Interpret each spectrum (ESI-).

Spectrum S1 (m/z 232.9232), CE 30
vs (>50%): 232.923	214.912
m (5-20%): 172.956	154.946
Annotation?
Likely inorganic or metal-containing ion. A better scan would help confirm this. RT 0.6 min.

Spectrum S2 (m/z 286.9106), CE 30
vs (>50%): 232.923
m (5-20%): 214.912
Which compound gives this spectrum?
Likely metal adduct ion. RT 0.6 min.

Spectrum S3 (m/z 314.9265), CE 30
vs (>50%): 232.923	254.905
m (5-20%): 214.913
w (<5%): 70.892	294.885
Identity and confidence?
Likely inorganic or metal-containing ion. RT 0.6 min.

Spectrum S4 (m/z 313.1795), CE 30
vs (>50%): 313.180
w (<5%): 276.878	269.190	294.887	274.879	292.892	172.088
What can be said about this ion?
Ion formula probably C18H26NaO3-. Another ion of the same compound would help confirm this. RT 0.7 min.

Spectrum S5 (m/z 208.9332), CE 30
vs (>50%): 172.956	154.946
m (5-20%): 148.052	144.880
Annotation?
Likely inorganic or metal-containing ion. RT 0.7 min.

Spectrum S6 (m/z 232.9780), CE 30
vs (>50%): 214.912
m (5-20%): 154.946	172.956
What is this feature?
Likely inorganic or metal-containing ion. The spectrum may be mixed. RT 0.7 min.

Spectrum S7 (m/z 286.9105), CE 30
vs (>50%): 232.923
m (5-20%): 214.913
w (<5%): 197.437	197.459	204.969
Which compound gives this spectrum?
Likely metal adduct ion. RT 0.7 min.

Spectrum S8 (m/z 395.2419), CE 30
vs (>50%): 395.241 [C20H34F3O4- (precursor)]
s (20-50%): 277.179
m (5-20%): 135.065	177.075
w (<5%): 311.168	313.179 [C18H24F3O- loss of C2H10O3]	203.026	290.898	218.950
What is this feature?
Ion formula probably C20H34F3O4-. Another ion of the same compound would help confirm this. RT 0.7 min.

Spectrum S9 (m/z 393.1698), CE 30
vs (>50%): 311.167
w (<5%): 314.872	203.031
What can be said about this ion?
Ranked ion formulas (unconfirmed): C16H29N2O7S- (score 0.08, explains 74%). RT 0.7 min.

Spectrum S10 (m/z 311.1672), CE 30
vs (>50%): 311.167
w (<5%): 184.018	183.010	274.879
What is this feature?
Ion formula probably C20H23O3-. May be an in-source fragment. RT 0.7 min.

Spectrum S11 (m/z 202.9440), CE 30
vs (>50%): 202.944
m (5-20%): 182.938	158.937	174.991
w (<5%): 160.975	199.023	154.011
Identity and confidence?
Likely inorganic or metal-containing ion. RT 0.8 min.

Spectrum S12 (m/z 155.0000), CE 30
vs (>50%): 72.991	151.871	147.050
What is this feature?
Ion formula probably C6H3O5-. A better scan would help confirm this. The spectrum may be mixed. RT 0.8 min.

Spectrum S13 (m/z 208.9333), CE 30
vs (>50%): 172.956 [C7H3Cl2O- loss of HCl]	154.946
m (5-20%): 86.624	96.631	146.873
Best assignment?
Ion C7H4Cl3O-, likely [M-H]- of C7H5Cl3O; structure open. RT 0.9 min.

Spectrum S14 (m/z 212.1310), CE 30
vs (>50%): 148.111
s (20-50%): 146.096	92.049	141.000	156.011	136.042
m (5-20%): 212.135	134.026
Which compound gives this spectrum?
Ranked ion formulas (unconfirmed): C11H18NO3- (score 0.41, explains 56%). The spectrum may be mixed. RT 1.0 min.

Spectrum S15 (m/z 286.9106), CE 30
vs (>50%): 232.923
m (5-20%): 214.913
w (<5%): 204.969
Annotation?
Likely metal adduct ion. RT 1.0 min.

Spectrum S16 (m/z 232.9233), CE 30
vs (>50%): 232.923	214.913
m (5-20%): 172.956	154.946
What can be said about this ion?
Likely inorganic or metal-containing ion. A better scan would help confirm this. RT 1.1 min.

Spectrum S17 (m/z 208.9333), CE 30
vs (>50%): 172.956 [C7H3Cl2O- loss of HCl]	154.946
m (5-20%): 151.286	111.327	96.285	72.752	95.253
What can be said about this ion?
Ion C7H4Cl3O-, likely [M-H]- of C7H5Cl3O; structure open. A better scan would help confirm this. RT 1.2 min.

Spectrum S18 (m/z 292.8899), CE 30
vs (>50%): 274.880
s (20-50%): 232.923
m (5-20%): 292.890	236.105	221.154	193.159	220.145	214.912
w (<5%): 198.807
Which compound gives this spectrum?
Likely inorganic or metal-containing ion. RT 1.3 min.

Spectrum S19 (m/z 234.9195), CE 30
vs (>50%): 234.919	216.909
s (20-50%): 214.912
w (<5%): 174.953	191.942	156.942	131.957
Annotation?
Precursor loses H2O to 216.909, HF to 214.912. RT 1.3 min.

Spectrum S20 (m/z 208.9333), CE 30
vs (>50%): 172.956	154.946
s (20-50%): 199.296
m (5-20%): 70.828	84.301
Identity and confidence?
The ion is C7H4Cl3O-. A better scan would help confirm this. RT 1.3 min.

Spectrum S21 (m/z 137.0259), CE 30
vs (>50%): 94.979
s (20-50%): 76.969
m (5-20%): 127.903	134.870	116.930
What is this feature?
Likely inorganic or metal-containing ion. RT 1.4 min.

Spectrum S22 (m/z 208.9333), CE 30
vs (>50%): 172.956 [C7H3Cl2O- loss of HCl]	154.946
m (5-20%): 126.999	182.189	158.001
What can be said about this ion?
The ion is C7H4Cl3O-. A better scan would help confirm this. RT 1.4 min.

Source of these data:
Organism or sample type: Homo sapiens
Instrument: Thermo Q Exactive Plus Orbitrap
Preparation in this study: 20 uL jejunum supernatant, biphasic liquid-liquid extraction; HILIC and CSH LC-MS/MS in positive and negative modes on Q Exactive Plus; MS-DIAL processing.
Time: time point 19
Material: jejunum lumen supernatant
Method: CSH, negative mode
Sample metadata: factor: Time point 19
Study: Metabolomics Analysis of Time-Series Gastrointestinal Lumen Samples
